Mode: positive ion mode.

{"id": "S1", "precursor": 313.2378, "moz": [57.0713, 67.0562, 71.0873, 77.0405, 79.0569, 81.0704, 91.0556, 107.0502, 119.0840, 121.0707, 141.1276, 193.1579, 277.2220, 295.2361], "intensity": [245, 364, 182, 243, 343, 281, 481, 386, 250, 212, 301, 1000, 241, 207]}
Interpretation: Composition C18H33O4+; not identified further. RT 6.6 min.

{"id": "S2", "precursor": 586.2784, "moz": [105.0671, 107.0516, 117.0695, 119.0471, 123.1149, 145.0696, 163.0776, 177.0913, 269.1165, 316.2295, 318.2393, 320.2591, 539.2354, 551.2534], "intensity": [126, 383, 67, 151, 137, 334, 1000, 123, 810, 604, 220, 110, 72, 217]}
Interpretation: Fragments with one fitting formula: 117.0695 C9H9+. Formula: undetermined. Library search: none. RT 6.6 min.

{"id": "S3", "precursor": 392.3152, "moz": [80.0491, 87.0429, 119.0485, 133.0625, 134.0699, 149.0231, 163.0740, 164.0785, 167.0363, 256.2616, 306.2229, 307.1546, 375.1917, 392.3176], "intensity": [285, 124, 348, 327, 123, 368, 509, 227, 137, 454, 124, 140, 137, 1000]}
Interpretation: Fragments with one fitting formula: 87.0429 C4H7O2+, 80.0491 C5H6N+. Formula: undetermined. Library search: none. RT 6.7 min.

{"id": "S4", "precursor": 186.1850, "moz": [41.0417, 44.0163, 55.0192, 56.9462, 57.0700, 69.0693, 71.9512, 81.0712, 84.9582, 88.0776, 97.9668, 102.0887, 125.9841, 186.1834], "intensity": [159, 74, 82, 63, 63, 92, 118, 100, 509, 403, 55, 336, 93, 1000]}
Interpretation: Fragments with one fitting formula: 69.0693 C5H9+, 57.0700 C4H9+. Formula: undetermined. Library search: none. RT 6.6 min.

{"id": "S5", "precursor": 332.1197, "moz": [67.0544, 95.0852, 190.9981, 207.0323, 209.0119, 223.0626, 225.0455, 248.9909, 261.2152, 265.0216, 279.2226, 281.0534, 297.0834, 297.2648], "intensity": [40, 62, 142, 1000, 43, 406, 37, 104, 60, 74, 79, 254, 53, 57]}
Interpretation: Reads as siloxane background ion. (p = 0.95). RT 6.6 min.

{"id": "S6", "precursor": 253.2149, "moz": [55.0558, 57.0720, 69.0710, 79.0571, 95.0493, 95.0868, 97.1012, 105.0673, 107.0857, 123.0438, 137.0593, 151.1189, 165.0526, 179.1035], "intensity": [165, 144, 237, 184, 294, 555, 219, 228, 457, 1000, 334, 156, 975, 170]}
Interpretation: Best ion formula, uncertain: C16H29O2+. A better scan would help confirm this. RT 6.6 min.

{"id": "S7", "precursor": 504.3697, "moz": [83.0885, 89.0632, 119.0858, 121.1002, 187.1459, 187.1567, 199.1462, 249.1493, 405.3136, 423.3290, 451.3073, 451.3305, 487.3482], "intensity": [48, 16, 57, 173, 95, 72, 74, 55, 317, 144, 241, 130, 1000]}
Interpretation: Best ion formula, uncertain: C30H50NO5+. A better scan would help confirm this. RT 6.6 min.

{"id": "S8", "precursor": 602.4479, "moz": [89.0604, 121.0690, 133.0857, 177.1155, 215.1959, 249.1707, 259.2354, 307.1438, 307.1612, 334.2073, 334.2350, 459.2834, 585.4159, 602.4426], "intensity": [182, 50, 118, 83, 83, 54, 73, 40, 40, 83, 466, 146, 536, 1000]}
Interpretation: Fragments with one fitting formula: 89.0604 C4H9O2+. Often a marker: 89.0604 (polyethylene glycol unit); isomers are possible. Formula: undetermined. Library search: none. RT 6.7 min.

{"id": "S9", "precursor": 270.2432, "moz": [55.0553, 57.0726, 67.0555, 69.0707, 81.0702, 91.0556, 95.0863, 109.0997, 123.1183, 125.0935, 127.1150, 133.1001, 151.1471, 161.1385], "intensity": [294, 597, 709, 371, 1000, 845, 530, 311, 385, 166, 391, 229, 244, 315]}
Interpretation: Composition C16H32NO2+; not identified further. A better scan would help confirm this. (p = 0.97). RT 6.7 min.
Fragment ions: 55.0553: C4H7+; 67.0555: C5H7+; 69.0707: C5H9+; 81.0702: C6H9+; 95.0863: C7H11+; 133.1001: C10H13+; 151.1471: C11H19+

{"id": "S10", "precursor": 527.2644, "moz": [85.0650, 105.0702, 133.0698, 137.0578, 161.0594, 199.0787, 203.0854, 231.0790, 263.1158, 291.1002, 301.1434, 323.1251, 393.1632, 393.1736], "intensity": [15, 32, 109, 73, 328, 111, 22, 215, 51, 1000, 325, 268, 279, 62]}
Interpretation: [M+H]+ of C30H38O8; a weak lead is COc1cc(C2Oc3c(OC)cc(C=CCOC(=O)CC(C)C)cc3C2COC(=O)CC(C)C)ccc1O or something close to it. (p = 0.52). RT 6.7 min.
Fragment ions: 161.0594: C10H9O2+; 231.0790: C17H11O+; 291.1002: C19H15O3+; 301.1434: C18H21O4+
Candidates for C30H38O8 [M+H]+, with the chance of each: COc1cc(C2Oc3c(OC)cc(C=CCOC(=O)CC(C)C)cc3C2COC(=O)CC(C)C)ccc1O: 44%; something else: 56%

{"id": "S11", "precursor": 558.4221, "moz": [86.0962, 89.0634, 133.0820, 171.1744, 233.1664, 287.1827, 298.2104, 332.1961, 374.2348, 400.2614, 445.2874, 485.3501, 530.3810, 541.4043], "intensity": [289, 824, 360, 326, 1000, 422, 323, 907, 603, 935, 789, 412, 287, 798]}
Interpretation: Fragments with one fitting formula: 86.0962 C5H12N+. Often a marker: 86.0962 (leucine or isoleucine immonium); isomers are possible. Formula: undetermined. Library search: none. RT 6.7 min.

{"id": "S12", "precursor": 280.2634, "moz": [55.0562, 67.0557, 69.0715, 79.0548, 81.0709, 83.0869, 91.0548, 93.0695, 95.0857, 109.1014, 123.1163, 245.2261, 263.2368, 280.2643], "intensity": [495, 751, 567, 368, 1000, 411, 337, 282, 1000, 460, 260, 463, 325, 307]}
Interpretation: Composition C18H34NO+; not identified further. Likely class: Fatty Acyls. (p = 1.00). RT 6.6 min.
Fragment ions: 79.0548: C6H7+; 81.0709: C6H9+; 91.0548: C7H7+; 93.0695: C7H9+; 95.0857: C7H11+; 109.1014: C8H13+; 123.1163: C9H15+; 245.2261: C18H29+ loss of H2O + NH3; 263.2368: C18H31O+ loss of NH3; 280.2643: C18H34NO+ (precursor)

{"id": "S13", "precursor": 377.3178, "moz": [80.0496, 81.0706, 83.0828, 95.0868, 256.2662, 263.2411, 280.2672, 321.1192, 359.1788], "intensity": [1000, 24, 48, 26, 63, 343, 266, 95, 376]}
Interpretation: Composition C23H41N2O2+; not identified further. A better scan would help confirm this. (p = 0.95). RT 6.6 min.
Fragment ions: 80.0496: C5H6N+

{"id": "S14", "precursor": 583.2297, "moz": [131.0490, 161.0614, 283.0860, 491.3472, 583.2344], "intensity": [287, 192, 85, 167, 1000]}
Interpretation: Best ion formula, uncertain: C30H40KO9+. This ion alone may not settle the call. RT 6.7 min.

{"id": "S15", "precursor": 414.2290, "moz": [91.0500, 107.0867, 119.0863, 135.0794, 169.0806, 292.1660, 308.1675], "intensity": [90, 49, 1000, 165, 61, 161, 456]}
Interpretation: Best ion formula, uncertain: C24H32NO5+. (p = 0.82). RT 6.7 min.
Fragment ions: 107.0867: C8H11+; 119.0863: C9H11+; 135.0794: C9H11O+; 292.1660: C17H24O4+•

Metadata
Source given for the study: unidentified soil organisms
MS platform: TripleTOF 5600
Method: positive mode, TripleTOF 5600
Material: soil
Title: Nitrogen deposition soil samples
